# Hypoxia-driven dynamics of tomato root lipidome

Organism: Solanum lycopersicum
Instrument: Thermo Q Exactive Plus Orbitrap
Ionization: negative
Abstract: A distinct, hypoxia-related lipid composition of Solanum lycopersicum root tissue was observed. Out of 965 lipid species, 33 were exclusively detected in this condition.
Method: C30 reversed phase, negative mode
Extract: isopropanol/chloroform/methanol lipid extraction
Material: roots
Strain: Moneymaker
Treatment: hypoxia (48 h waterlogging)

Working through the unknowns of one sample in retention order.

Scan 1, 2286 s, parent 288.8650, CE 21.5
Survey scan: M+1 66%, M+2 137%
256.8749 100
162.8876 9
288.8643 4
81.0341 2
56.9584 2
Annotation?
Likely inorganic or metal-containing ion. (p = 0.65)

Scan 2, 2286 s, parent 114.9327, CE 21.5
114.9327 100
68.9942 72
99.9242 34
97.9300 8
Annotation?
Likely inorganic or metal-containing ion. This scan alone may not settle the call. (p = 0.78) The spectrum may be mixed.

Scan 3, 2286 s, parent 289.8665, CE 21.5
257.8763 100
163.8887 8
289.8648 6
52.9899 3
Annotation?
Likely inorganic or metal-containing ion. This scan alone may not settle the call. (p = 0.78)

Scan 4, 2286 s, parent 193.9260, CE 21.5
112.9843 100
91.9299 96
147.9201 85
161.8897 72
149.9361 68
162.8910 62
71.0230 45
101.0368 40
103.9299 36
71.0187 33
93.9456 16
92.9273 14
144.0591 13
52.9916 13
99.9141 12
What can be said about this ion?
Likely inorganic or metal-containing ion. (p = 0.80) The spectrum may be mixed.

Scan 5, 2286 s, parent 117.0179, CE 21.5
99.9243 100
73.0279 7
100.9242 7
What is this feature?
Likely inorganic or metal-containing ion. This scan alone may not settle the call. (p = 0.78) The spectrum may be mixed.

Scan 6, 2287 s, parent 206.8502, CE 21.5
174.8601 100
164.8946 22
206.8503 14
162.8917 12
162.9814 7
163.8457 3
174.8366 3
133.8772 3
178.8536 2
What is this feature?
Likely inorganic or metal-containing ion. (p = 0.80)

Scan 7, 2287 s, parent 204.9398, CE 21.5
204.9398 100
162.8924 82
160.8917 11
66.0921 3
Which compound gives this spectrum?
Likely inorganic or metal-containing ion. This scan alone may not settle the call. (p = 0.78)

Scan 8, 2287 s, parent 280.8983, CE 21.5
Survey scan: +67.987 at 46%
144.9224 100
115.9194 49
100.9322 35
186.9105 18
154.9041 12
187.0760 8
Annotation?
Likely inorganic or metal-containing ion. (p = 0.80)

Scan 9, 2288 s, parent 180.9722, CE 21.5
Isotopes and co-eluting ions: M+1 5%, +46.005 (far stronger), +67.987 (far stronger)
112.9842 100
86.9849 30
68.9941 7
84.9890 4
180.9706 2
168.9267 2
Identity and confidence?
Likely inorganic or metal-containing ion. (p = 0.80)

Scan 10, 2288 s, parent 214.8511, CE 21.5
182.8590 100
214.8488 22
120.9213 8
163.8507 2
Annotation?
Likely inorganic or metal-containing ion. This scan alone may not settle the call. (p = 0.78) The spectrum may be mixed.

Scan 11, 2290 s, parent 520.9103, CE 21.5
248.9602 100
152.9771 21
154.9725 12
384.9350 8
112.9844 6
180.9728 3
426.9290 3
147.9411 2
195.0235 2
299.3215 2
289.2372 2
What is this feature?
Likely inorganic or metal-containing ion. (p = 0.80)

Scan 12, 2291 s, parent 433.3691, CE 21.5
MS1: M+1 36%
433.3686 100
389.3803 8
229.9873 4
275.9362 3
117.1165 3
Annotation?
Tentative composition C28H49O3-.

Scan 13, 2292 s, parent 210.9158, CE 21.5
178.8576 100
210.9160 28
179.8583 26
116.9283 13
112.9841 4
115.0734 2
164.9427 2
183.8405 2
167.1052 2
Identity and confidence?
Likely inorganic or metal-containing ion. (p = 0.80) The spectrum may be mixed.

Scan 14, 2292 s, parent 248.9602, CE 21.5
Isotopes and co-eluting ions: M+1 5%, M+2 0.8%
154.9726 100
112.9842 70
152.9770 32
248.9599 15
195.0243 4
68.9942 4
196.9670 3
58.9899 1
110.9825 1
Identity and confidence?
Likely inorganic or metal-containing ion. (p = 0.80)

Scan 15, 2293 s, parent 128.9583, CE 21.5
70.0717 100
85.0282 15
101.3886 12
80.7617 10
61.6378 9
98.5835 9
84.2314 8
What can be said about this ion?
Likely inorganic or metal-containing ion. This scan alone may not settle the call. (p = 0.78) The spectrum may be mixed.
